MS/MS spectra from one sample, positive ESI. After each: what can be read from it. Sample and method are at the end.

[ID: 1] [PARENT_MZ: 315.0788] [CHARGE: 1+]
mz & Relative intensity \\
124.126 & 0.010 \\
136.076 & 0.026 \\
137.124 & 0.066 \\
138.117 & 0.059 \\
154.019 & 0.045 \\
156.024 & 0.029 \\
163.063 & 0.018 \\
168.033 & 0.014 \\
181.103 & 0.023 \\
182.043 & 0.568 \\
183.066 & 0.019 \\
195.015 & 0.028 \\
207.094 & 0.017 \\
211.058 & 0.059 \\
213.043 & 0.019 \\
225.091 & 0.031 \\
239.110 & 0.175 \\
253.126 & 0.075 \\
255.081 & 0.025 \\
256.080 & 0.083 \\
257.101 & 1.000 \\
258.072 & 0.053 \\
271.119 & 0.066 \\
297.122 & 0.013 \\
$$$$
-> The ion is C10H16N2NaO8+. A better scan would help confirm this. Some main peaks are unassigned, so the spectrum may be mixed. Retention 2.0 min.

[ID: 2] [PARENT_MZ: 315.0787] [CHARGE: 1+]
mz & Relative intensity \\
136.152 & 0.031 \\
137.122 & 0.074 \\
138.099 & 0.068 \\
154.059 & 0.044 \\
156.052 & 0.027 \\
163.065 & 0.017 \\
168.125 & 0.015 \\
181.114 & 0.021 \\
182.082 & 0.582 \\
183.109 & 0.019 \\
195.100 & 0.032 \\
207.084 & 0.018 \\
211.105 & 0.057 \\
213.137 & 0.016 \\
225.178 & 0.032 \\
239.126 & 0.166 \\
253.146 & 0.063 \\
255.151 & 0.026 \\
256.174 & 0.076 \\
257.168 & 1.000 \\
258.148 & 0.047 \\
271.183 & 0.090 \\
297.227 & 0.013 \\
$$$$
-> The ion is C10H16N2NaO8+. A better scan would help confirm this. Some main peaks are unassigned, so the spectrum may be mixed. Retention 2.0 min.

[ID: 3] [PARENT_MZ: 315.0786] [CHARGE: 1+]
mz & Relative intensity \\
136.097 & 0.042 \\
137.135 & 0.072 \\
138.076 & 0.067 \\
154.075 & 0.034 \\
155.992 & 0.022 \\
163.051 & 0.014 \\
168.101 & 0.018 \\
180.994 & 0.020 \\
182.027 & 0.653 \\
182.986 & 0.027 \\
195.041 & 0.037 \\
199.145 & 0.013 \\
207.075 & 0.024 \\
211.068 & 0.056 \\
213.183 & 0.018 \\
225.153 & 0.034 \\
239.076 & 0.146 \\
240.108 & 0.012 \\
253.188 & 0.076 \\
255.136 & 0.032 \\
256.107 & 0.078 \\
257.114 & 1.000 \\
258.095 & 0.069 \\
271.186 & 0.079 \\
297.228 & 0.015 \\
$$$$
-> The ion is C10H16N2NaO8+. A better scan would help confirm this. Some main peaks are unassigned, so the spectrum may be mixed. Retention 2.0 min.

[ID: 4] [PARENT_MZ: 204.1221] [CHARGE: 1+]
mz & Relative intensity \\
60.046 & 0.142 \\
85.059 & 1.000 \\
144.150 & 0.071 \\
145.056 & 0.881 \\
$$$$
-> Ion formula probably C9H18NO4+. A better scan would help confirm this. Some main peaks are unassigned, so the spectrum may be mixed. Retention 2.0 min.

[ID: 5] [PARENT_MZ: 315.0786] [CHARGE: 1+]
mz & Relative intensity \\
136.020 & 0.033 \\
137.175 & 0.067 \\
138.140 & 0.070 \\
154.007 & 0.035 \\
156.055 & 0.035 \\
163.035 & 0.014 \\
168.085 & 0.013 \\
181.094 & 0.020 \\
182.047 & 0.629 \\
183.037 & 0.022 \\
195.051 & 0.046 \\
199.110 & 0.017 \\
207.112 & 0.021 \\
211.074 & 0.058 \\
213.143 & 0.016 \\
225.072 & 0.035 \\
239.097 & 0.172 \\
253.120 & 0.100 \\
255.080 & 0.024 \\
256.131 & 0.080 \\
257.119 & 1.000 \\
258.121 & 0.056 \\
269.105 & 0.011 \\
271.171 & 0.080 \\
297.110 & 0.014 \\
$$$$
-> The ion is C10H16N2NaO8+. A better scan would help confirm this. Some main peaks are unassigned, so the spectrum may be mixed. Retention 2.0 min.

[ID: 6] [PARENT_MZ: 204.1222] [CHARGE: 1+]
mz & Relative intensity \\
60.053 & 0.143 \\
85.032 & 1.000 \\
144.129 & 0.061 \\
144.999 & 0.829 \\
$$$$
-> Ion formula probably C9H18NO4+. A better scan would help confirm this. Some main peaks are unassigned, so the spectrum may be mixed. Retention 2.0 min.

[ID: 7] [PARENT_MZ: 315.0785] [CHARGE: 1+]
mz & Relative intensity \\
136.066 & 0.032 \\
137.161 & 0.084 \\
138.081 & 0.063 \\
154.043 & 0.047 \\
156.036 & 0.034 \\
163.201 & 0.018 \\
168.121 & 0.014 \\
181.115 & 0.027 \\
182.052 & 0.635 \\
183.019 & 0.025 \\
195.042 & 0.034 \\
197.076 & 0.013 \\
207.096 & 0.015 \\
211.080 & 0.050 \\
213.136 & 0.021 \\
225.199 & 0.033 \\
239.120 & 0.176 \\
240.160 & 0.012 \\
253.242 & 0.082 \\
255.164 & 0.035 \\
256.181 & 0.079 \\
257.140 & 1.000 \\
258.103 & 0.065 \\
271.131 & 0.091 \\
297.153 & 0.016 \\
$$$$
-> Ion formula probably C10H16N2NaO8+. A better scan would help confirm this. Some main peaks are unassigned, so the spectrum may be mixed. Retention 2.0 min.

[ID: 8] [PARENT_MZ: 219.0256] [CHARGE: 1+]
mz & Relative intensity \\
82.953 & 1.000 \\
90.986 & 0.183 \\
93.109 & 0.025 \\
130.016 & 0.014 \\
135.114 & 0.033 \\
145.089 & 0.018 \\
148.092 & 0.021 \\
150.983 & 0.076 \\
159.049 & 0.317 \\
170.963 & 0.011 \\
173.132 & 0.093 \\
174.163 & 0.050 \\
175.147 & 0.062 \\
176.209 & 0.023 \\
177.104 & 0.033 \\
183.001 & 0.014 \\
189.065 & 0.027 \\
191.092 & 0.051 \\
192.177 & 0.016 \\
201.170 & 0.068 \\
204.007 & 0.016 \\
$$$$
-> Likely inorganic or metal-containing ion. A better scan would help confirm this. Retention 2.0 min.

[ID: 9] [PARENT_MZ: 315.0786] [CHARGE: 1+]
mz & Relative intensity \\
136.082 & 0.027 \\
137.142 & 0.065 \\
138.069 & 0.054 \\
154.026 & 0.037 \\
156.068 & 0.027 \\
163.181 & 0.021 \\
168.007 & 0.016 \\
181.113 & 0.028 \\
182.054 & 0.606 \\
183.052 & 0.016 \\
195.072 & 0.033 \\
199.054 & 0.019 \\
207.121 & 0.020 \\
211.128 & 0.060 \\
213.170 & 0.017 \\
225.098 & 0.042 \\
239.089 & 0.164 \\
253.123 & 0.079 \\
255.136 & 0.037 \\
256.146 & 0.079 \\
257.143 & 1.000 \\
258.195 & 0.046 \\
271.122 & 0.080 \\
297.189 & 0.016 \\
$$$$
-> The ion is C10H16N2NaO8+. A better scan would help confirm this. Some main peaks are unassigned, so the spectrum may be mixed. Retention 2.0 min.

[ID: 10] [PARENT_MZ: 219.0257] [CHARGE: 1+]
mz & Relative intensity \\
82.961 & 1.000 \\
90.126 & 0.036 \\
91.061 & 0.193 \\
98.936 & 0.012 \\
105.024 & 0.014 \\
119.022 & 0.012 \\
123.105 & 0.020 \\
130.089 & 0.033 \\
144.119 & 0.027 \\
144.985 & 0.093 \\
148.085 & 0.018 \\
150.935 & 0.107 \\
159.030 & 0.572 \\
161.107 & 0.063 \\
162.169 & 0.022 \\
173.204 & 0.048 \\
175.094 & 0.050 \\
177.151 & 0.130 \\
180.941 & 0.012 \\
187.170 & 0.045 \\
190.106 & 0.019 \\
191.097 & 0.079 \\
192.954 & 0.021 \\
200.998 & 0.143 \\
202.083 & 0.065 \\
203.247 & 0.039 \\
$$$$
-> Likely inorganic or metal-containing ion. A better scan would help confirm this. Retention 2.0 min.

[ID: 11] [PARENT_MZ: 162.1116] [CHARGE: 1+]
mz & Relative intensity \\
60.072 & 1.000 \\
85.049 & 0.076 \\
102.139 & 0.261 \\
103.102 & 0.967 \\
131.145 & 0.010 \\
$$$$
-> Ion formula probably C7H16NO3+. A better scan would help confirm this. Some main peaks are unassigned, so the spectrum may be mixed. Retention 2.0 min.

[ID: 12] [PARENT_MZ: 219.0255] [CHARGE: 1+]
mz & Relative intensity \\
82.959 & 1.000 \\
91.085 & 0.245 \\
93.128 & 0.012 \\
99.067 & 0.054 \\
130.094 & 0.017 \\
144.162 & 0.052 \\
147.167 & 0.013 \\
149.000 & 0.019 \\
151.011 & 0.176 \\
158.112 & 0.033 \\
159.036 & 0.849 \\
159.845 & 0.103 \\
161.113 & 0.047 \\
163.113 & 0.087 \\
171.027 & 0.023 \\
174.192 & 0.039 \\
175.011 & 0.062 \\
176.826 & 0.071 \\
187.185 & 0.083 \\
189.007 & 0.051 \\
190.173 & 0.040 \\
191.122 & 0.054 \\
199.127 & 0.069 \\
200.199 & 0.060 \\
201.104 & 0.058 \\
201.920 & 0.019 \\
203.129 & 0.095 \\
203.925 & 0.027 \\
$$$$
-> Likely inorganic or metal-containing ion. A better scan would help confirm this. Retention 2.0 min.

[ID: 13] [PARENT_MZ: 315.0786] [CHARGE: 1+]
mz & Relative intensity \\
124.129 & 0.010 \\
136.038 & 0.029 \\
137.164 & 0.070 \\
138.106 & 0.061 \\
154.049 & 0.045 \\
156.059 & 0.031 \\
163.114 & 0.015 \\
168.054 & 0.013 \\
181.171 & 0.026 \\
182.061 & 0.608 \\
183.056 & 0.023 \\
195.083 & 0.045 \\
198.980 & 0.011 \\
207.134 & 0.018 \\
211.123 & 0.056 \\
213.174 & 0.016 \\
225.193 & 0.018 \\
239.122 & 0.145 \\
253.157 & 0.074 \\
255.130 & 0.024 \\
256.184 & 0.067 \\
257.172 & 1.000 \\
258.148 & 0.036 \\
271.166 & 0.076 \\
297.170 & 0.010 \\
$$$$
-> Ion formula probably C10H16N2NaO8+. A better scan would help confirm this. Some main peaks are unassigned, so the spectrum may be mixed. Retention 2.1 min.

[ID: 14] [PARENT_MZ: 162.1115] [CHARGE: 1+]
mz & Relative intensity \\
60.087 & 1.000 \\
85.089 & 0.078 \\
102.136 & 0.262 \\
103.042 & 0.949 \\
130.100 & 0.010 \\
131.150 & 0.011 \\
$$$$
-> Ion formula probably C7H16NO3+. A better scan would help confirm this. Some main peaks are unassigned, so the spectrum may be mixed. Retention 2.1 min.

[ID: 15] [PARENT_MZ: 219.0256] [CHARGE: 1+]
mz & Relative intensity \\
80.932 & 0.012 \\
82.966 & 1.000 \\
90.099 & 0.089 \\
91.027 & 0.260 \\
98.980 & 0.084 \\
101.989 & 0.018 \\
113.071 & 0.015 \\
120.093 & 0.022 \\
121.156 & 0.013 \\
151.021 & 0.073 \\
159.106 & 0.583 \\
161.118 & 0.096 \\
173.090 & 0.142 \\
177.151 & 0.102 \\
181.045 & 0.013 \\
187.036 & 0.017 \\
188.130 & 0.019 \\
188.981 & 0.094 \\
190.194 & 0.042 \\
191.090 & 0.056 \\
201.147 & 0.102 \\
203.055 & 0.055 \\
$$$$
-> Likely inorganic or metal-containing ion. A better scan would help confirm this. Retention 2.1 min.

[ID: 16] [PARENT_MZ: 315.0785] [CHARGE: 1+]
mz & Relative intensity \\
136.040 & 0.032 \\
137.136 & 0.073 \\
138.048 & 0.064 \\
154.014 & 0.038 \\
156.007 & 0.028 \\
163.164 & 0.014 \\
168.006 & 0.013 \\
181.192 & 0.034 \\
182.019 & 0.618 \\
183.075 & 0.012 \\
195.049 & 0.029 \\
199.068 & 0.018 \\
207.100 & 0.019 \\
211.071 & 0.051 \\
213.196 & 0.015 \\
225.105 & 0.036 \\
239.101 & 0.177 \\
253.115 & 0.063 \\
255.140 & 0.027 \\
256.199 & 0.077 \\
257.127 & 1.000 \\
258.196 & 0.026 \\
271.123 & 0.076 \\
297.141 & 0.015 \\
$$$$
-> Ion formula probably C10H16N2NaO8+. A better scan would help confirm this. Some main peaks are unassigned, so the spectrum may be mixed. Retention 2.1 min.

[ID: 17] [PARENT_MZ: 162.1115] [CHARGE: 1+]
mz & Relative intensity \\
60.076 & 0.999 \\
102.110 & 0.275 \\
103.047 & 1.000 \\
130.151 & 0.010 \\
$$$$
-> Ion formula probably C7H16NO3+. A better scan would help confirm this. Some main peaks are unassigned, so the spectrum may be mixed. Retention 2.1 min.

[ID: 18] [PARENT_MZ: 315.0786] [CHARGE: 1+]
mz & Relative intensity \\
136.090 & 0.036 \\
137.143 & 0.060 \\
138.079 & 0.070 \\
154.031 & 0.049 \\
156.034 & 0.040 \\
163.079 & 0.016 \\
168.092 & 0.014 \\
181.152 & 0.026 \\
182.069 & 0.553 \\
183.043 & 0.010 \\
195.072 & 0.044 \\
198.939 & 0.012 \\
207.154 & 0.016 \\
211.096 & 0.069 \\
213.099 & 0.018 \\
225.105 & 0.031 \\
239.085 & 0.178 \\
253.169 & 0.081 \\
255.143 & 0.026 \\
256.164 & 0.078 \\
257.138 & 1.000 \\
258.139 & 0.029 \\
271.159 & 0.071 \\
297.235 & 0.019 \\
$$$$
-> Ion formula probably C10H16N2NaO8+. A better scan would help confirm this. Some main peaks are unassigned, so the spectrum may be mixed. Retention 2.1 min.

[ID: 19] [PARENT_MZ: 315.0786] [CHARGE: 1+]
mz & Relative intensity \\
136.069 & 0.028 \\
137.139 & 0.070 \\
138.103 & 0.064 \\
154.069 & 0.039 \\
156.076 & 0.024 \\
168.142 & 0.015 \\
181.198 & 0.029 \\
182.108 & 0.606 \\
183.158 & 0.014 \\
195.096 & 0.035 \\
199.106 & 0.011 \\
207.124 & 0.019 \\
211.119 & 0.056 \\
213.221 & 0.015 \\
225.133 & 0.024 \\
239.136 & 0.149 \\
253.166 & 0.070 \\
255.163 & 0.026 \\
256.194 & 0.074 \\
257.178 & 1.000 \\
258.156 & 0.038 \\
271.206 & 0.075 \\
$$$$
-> Ion formula probably C10H16N2NaO8+. A better scan would help confirm this. Some main peaks are unassigned, so the spectrum may be mixed. Retention 2.1 min.

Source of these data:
Species: Homo sapiens
Instrument: LTQ Orbitrap Velos (Thermo Scientific)
Material: maternal plasma
Dataset: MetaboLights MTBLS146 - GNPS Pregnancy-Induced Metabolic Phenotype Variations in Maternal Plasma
Keywords: Homo sapiens
MassIVE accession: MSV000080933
